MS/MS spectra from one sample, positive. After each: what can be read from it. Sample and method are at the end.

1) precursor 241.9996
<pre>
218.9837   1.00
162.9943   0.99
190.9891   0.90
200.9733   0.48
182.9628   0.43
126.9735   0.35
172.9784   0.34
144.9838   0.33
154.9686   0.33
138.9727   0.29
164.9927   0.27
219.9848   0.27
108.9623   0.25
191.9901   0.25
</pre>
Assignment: Likely inorganic or metal-containing ion. Estimated probability 0.80. It comes off at 13 s.

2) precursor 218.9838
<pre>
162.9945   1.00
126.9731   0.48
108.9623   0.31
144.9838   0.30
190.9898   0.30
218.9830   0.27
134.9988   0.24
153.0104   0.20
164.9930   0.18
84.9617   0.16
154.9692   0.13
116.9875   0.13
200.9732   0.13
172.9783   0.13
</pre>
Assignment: Likely inorganic or metal-containing ion. Estimated probability 0.80. It comes off at 13 s.

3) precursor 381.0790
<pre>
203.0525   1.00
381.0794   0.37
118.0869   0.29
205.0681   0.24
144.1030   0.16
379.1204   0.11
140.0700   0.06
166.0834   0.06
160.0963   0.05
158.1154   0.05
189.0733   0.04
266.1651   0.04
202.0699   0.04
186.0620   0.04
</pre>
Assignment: Fragments with one fitting formula: 144.1030 C7H14NO2+, 118.0869 C5H12NO2+. It comes off at 16 s.

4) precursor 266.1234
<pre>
248.1126   1.00
98.0608   0.64 C5H8NO+ loss of C5H12O6
230.1030   0.48 C10H16NO5+ loss of 2 H2O
182.0817   0.38 C9H12NO3+ loss of CH8O4
128.0712   0.36 C6H10NO2+ loss of C4H10O5
87.0446   0.29 C4H7O2+ loss of C6H13NO5
104.1080   0.28 C5H14NO+ loss of C5H6O6
194.0815   0.26 C10H12NO3+ loss of H8O4
97.0291   0.25 C5H5O2+ loss of C5H15NO5
116.0713   0.24 C5H10NO2+ loss of C5H10O5
212.0924   0.18 C10H14NO4+ loss of 3 H2O
164.0720   0.18 C9H10NO2+ loss of CH10O5
86.0604   0.17 C4H8NO+ loss of C6H12O6
136.0630   0.12
</pre>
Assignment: Ion C10H20NO7+, likely [M+H]+ of C10H19NO7; structure open. Class: Carboxylic acids and derivatives. Estimated probability 0.96. It comes off at 18 s.
Candidates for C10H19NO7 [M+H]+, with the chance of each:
- 1-[(3-carboxypropyl)amino]-1-deoxy-fructofuranose, O=C(O)CCCNCC1(O)OC(CO)C(O)C1O: 30%
- O=C(O)CCCNCC1(O)OCC(O)C(O)C1O: 9%
- O=C(O)CCCNC1C(O)OC(CO)C(O)C1O: 6%
- O=C(O)CCCNCC(=O)C(O)C(O)C(O)CO: 4%
- O=C(O)CCCNCC1OC(O)(CO)C(O)C1O: 3%
- something else: 48%

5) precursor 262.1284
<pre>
216.1222   1.00
198.1121   0.53
244.1183   0.31 C11H18NO5+ loss of H2O
104.1073   0.31 C5H14NO+ loss of C6H6O5
84.0815   0.24 C5H10N+ loss of C6H10O6
112.0393   0.24 C5H6NO2+ loss of C6H14O4
161.0685   0.20
150.0919   0.20 C9H12NO+ loss of C2H8O5
144.1024   0.19 C7H14NO2+ loss of C4H6O4
200.1297   0.17 C10H18NO3+ loss of CH2O3
154.0865   0.17 C8H12NO2+ loss of C3H8O4
86.0973   0.15 C5H12N+ loss of C6H8O6
130.0865   0.15 C6H12NO2+ loss of C5H8O4
156.1015   0.14
</pre>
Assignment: The ion is C11H20NO6+. Class: Carboxylic acids and derivatives. Estimated probability 0.99. It comes off at 19 s.
Candidates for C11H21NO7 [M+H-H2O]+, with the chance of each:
- CC(C)C(NCC(=O)C(O)C(O)C(O)CO)C(=O)O: 14%
- N-(1-deoxy-fructopyranos-1-yl)-valine betaine, CC(C)C(NCC1(O)OCC(O)C(O)C1O)C(=O)O: 8%
- N-(1-Deoxy-1-fructosyl)valine, CC(C)C(NCC1(O)OC(CO)C(O)C1O)C(=O)O: 7%
- something else: 71%

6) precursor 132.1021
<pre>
86.0969   1.00 C5H12N+ loss of CH2O2
84.0826   0.42
69.0712   0.19 C5H9+ loss of CH5NO2
84.0460   0.07
112.0221   0.06
87.0999   0.06
85.0867   0.05
70.0666   0.04
123.0801   0.03
119.0338   0.03
71.0750   0.03
82.0523   0.02
73.0652   0.02
92.0254   0.02
</pre>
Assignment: [M+H]+ of C6H13NO2; a weak lead is Leucine, CC(C)CC(N)C(=O)O or something close to it. Class: Carboxylic acids and derivatives. A better scan would help confirm this. Estimated probability 0.60. It comes off at 21 s.
Candidates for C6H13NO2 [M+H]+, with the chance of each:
- Leucine, CC(C)CC(N)C(=O)O: 60%
- Isoleucine, CCC(C)C(N)C(=O)O: 4%
- something else: 36%

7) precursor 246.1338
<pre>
200.1279   1.00
86.0974   0.68 C5H12N+ loss of C6H8O5
182.1177   0.37 C10H16NO2+ loss of CH2O2 + H2O
131.0569   0.37
230.1374   0.31
97.0282   0.30 C5H5O2+ loss of C6H15NO3
87.0321   0.29
98.0616   0.29
157.0756   0.25
130.0648   0.24 C9H8N+ loss of C2H12O5
140.1083   0.24 C8H14NO+ loss of C3H6O4
144.0663   0.23 C6H10NO3+ loss of C5H10O2
132.1029   0.22 C6H14NO2+ loss of C5H6O3
184.1331   0.20 C10H18NO2+ loss of CH2O3
</pre>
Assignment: The ion is C11H20NO5+. Estimated probability 0.98. It comes off at 26 s.

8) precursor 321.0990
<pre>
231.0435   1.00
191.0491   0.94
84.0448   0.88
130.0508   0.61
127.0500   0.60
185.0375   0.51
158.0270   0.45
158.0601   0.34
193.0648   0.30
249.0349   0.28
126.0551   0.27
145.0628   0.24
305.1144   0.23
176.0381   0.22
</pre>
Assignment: Tentative formulas, best first: C17H13N4O3+ 0.14. Fragments with one fitting formula: 130.0508 C5H8NO3+, 84.0448 C4H6NO+. It comes off at 27 s.

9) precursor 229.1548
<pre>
142.0865   1.00 C7H12NO2+ loss of C4H9NO
229.1553   0.96 precursor
167.0707   0.30
70.0666   0.25
124.0772   0.10 C7H10NO+ loss of C4H11NO2
143.0897   0.09
114.0545   0.08 C5H8NO2+ loss of C6H13NO
170.0798   0.08
98.0604   0.07 C5H8NO+ loss of C6H13NO2
96.0825   0.06
168.0704   0.06
123.0432   0.06
138.0573   0.05
157.0763   0.05
</pre>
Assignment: Ion C11H21N2O3+, likely [M+H]+ of C11H20N2O3; structure open. A better scan would help confirm this. Estimated probability 0.79. It comes off at 27 s.
Candidates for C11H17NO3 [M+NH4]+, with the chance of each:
- isoproterenol, CC(C)NCC(O)c1ccc(O)c(O)c1: 14%
- something else: 86%

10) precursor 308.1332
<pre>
244.1185   1.00 C11H18NO5+ loss of CH2O2 + H2O
158.0597   0.43
226.1071   0.33
157.0759   0.30
130.0656   0.30 C9H8N+ loss of C3H14O8
272.1125   0.26
245.1224   0.19
262.1286   0.16 C11H20NO6+ loss of CH2O2
128.1072   0.16 C7H14NO+ loss of C5H8O7
290.1239   0.16 C12H20NO7+ loss of H2O
97.0294   0.15 C5H5O2+
86.0973   0.15 C5H12N+
175.0868   0.14
180.0649   0.13
</pre>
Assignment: Tentative composition C12H22NO8+. A better scan would help confirm this. Estimated probability 0.50. It comes off at 29 s.

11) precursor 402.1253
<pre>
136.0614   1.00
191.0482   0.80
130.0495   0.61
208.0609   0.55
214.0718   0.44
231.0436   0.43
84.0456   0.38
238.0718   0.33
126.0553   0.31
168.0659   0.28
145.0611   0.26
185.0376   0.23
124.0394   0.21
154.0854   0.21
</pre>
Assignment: Fragments with one fitting formula: 145.0611 C5H9N2O3+, 126.0553 C6H8NO2+. It comes off at 29 s.

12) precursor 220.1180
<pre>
130.0654   1.00 C9H8N+ loss of H10O5
124.0762   0.97 C7H10NO+ loss of C2H8O4
158.0612   0.97
132.0447   0.85 C8H6NO+ loss of CH12O4
142.0867   0.49 C7H12NO2+ loss of C2H6O3
136.0613   0.47 C4H10NO4+ loss of C5H8O
98.0242   0.43 C4H4NO2+ loss of C5H14O3
202.1070   0.39
157.0782   0.38
90.0561   0.38 C3H8NO2+ loss of C6H10O3
175.0865   0.35
95.0502   0.34 C6H7O+ loss of C3H11NO4
97.0288   0.33 C5H5O2+ loss of C4H13NO3
184.0962   0.31
</pre>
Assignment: [M+H]+ of C9H17NO5, probably pantothenic acid, CC(C)(CO)C(O)C(=O)NCCC(=O)O. Estimated probability 0.79. It comes off at 38 s.
Candidates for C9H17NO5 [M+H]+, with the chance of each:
- pantothenic acid, CC(C)(CO)C(O)C(=O)NCCC(=O)O: 79%
- 3-[(3,5-dihydroxy-3-methylpentanoyl)amino]propanoic acid, CC(O)(CCO)CC(=O)NCCC(=O)O: 3%
- something else: 18%

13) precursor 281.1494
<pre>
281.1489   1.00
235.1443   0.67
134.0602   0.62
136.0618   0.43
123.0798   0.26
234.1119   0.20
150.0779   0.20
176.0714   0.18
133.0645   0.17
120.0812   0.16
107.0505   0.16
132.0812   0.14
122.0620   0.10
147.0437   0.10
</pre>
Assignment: Losses from the precursor: CH2O2 to 235.1443. Fragments with one fitting formula: 150.0779 C6H8N5+, 132.0812 C9H10N+, 120.0812 C8H10N+. It comes off at 41 s.

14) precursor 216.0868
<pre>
198.0762   1.00 C9H12NO4+ loss of H2O
124.0766   0.45 C7H10NO+ loss of C2H4O4
170.0801   0.31
114.0562   0.27 C5H8NO2+ loss of C4H6O3
101.0237   0.27 C4H5O3+ loss of C5H9NO2
116.0703   0.27 C5H10NO2+ loss of C4H4O3
70.0669   0.19
122.0612   0.16 C7H8NO+ loss of C2H6O4
152.0681   0.11
140.0738   0.10
98.0585   0.08
81.0690   0.08
171.0916   0.08
136.0427   0.08
</pre>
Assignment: [M+H]+ of C9H13NO5; a weak lead is Succinyl-L-proline, O=C(O)CCC(=O)N1CCCC1C(=O)O or something close to it. Class: Carboxylic acids and derivatives. Estimated probability 0.58. It comes off at 47 s.
Candidates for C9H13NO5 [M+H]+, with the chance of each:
- Succinyl-L-proline, O=C(O)CCC(=O)N1CCCC1C(=O)O: 45%
- something else: 55%

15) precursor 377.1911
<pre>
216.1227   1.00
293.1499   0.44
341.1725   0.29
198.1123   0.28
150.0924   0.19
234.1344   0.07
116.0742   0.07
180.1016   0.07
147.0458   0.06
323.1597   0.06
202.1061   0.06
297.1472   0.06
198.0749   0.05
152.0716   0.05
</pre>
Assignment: Fragments with one fitting formula: 152.0716 C8H10NO2+, 150.0924 C9H12NO+. It comes off at 50 s.

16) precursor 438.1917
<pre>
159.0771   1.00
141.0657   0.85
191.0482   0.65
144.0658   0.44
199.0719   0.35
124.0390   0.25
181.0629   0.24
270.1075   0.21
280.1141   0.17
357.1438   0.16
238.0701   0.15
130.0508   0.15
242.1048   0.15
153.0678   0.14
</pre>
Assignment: Fragments with one fitting formula: 159.0771 C6H11N2O3+, 144.0658 C6H10NO3+, 130.0508 C5H8NO3+. It comes off at 51 s.

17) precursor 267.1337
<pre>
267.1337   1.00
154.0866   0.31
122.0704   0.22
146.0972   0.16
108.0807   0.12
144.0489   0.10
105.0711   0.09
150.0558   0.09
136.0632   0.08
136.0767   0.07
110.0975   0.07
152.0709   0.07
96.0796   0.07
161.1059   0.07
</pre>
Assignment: Fragments with one fitting formula: 154.0866 C8H12NO2+, 146.0972 C10H12N+, 136.0767 C8H10NO+, 110.0975 C7H12N+, 108.0807 C7H10N+. It comes off at 54 s.

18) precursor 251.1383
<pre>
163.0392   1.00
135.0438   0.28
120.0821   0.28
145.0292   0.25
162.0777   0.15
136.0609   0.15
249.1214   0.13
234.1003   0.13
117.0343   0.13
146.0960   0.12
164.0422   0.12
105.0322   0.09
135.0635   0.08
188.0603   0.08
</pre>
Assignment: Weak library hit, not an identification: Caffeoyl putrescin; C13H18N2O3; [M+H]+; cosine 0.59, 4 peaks. It comes off at 56 s.

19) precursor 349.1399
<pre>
188.0709   1.00 C11H10NO2+ loss of C6H11NO4
146.0606   0.79 C9H8NO+
144.0813   0.40 C10H10N+
170.0594   0.35
156.0807   0.30 C11H10N+ loss of C6H11NO6
130.0649   0.26 C9H8N+
183.0921   0.23 C12H11N2+ loss of C5H10O6
118.0657   0.23 C8H8N+
159.0919   0.15 C10H11N2+ loss of C7H10O6
168.0828   0.15
132.0829   0.14
332.1159   0.13
229.0979   0.13 C13H13N2O2+ loss of C4H8O4
184.0760   0.12 C12H10NO+ loss of C5H11NO5
</pre>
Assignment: Ion C17H21N2O6+, likely [M+H]+ of C17H20N2O6; structure open. Estimated probability 0.76. It comes off at 59 s.

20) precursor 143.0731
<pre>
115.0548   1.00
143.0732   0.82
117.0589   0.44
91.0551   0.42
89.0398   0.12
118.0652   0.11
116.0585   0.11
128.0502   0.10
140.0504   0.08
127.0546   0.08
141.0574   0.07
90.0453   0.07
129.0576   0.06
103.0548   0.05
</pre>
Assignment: Fragments with one fitting formula: 128.0502 C9H6N+, 127.0546 C10H7+, 115.0548 C9H7+, 91.0551 C7H7+. It comes off at 66 s.

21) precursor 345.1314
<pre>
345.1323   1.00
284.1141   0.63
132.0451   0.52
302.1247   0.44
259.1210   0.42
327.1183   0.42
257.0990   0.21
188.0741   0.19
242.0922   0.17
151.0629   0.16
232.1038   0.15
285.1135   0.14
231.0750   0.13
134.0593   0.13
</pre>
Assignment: No annotation. It comes off at 70 s.

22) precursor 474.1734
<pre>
345.1308   1.00 C15H17N6O4+ loss of C5H7NO3
327.1205   0.60
346.1338   0.23
188.0709   0.10 C11H10NO2+
259.1205   0.09 C13H15N4O2+
302.1257   0.09
284.1139   0.09 C13H18NO6+ loss of C7H6N6O
328.1233   0.09
132.0452   0.08 C8H6NO+
146.0597   0.04
285.1219   0.03
242.0917   0.02
194.0672   0.02
205.0961   0.02
</pre>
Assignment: [M+H]+ of C20H23N7O7, probably Folinic acid, Nc1nc(=O)c2c([nH]1)NCC(CNc1ccc(C(=O)NC(CCC(=O)O)C(=O)O)cc1)N2C=O. Class: Carboxylic acids and derivatives. Estimated probability 0.74. It comes off at 74 s.
Candidates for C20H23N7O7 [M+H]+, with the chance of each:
- Folinic acid, Nc1nc(=O)c2c([nH]1)NCC(CNc1ccc(C(=O)NC(CCC(=O)O)C(=O)O)cc1)N2C=O: 74%
- CN1C(=O)c2nc(N)nc(=O)n2CC1CNc1ccc(C(=O)NC(CCC(=O)O)C(=O)O)cc1: 5%
- 10-Formyltetrahydrofolate, Nc1nc2c(c(=O)[nH]1)NC(CN(C=O)c1ccc(C(=O)NC(CCC(=O)O)C(=O)O)cc1)CN2: 3%
- something else: 18%

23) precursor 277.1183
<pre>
199.0862   1.00
146.0606   0.57 C9H8NO+ loss of C5H9NO3
184.0657   0.39
172.0764   0.36 C11H10NO+ loss of C3H7NO3
245.0930   0.34 C13H13N2O3+ loss of CH4O
130.0664   0.31 C9H8N+ loss of C5H9NO4
259.1066   0.27
183.0899   0.26 C9H13NO3+•
144.0810   0.23 C10H10N+ loss of C4H7NO4
181.0757   0.23
155.0609   0.20 C10H7N2+ loss of C4H10O4
200.0883   0.18
182.0844   0.16 C12H10N2+•
147.0656   0.16
</pre>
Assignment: Ion C14H17N2O4+, likely [M+H]+ of C14H16N2O4; structure open. Estimated probability 0.96. It comes off at 82 s.

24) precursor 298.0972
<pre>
164.0934   1.00 C7H10N5+ loss of C4H6O3S
136.0624   0.91 C5H6N5+ loss of C6H10O3S
137.0621   0.10
165.0965   0.10
122.0629   0.07
132.0797   0.06
148.0427   0.04
133.0843   0.03
296.1356   0.03
140.0696   0.03
158.1199   0.03
166.0876   0.03
97.0278   0.03
105.0701   0.03
</pre>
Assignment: Tentative composition C11H16N5O3S+. Estimated probability 0.70. It comes off at 85 s.

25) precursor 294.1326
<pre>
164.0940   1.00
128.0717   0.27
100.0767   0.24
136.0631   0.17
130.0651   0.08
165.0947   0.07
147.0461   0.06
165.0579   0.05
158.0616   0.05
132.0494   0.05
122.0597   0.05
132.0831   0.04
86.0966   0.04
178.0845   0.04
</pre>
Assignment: Fragments with one fitting formula: 164.0940 C7H10N5+, 130.0651 C9H8N+, 128.0717 C6H10NO2+, 100.0767 C5H10NO+. It comes off at 87 s.

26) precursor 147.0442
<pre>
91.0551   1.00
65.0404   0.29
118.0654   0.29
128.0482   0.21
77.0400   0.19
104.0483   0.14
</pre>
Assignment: The ion is C9H7O2+. It comes off at 89 s.

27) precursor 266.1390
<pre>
163.0391   1.00 C9H7O3+ loss of C5H13NO
207.0655   0.95 C11H11O4+ loss of C3H9N
208.0696   0.15
135.0442   0.14 C8H7O2+ loss of C6H13NO2
145.0286   0.13 C9H5O2+ loss of C5H15NO2
164.0447   0.12
154.0865   0.09 C8H12NO2+ loss of C6H8O2
177.0556   0.07 C10H9O3+ loss of C4H11NO
144.0471   0.05
122.0735   0.05
136.0718   0.05
117.0343   0.04 C8H5O+ loss of C6H15NO3
148.0765   0.04
148.0413   0.04
</pre>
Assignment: Tentatively Caffeoylcholine, C[N+](C)(C)CCOC(=O)C=Cc1ccc(O)c(O)c1 (C14H20NO4, [M]+). Class: Cinnamic acids and derivatives. Estimated probability 0.68. It comes off at 92 s.
Candidates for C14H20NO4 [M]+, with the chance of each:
- Caffeoylcholine, C[N+](C)(C)CCOC(=O)C=Cc1ccc(O)c(O)c1: 68%
- something else: 32%

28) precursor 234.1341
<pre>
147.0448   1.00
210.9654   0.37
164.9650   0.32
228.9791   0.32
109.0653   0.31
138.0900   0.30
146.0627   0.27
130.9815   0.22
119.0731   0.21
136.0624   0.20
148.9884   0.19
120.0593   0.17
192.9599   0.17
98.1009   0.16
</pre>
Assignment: Tentative composition C10H20NO5+. This spectrum alone may not be enough to confirm it. Much of the strong signal is not assigned to this ion. It comes off at 97 s.

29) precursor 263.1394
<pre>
163.0390   1.00 C9H7O3+ loss of C5H12N2
170.0603   0.86 C11H8NO+ loss of C3H11NO2
207.0657   0.67
146.0605   0.52 C9H8NO+ loss of C5H11NO2
188.0699   0.32
142.0657   0.25 C10H8N+ loss of C4H11NO3
118.0655   0.18 C8H8N+ loss of C6H11NO3
122.0735   0.15 C8H10O+•
135.0454   0.12 C8H7O2+ loss of C6H12N2O
171.0645   0.12
117.0370   0.10
144.0774   0.10
145.0284   0.09 C9H5O2+ loss of C5H14N2O
70.0652   0.09 C4H8N+ loss of C10H11NO3
</pre>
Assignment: [M+H]+ of C14H18N2O3; a weak lead is CC(CO)NC(Cc1c[nH]c2ccccc12)C(=O)O or something close to it. Estimated probability 0.60. It comes off at 97 s.
Candidates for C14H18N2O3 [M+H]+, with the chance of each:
- CC(CO)NC(Cc1c[nH]c2ccccc12)C(=O)O: 45%
- 2-(2-hydroxypropylamino)-3-(1H-indol-3-yl)propanoic acid, CC(O)CNC(Cc1c[nH]c2ccccc12)C(=O)O: 9%
- O=C(O)C(Cc1c[nH]c2ccccc12)NCCCO (in silico): 3%
- something else: 43%

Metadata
Organism listed for the study: Rhinoceros
Instrument: maXis
Preparation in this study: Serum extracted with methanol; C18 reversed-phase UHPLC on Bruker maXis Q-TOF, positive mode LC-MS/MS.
Dataset: SD Zoo - Rhino serum - 2020
Accession: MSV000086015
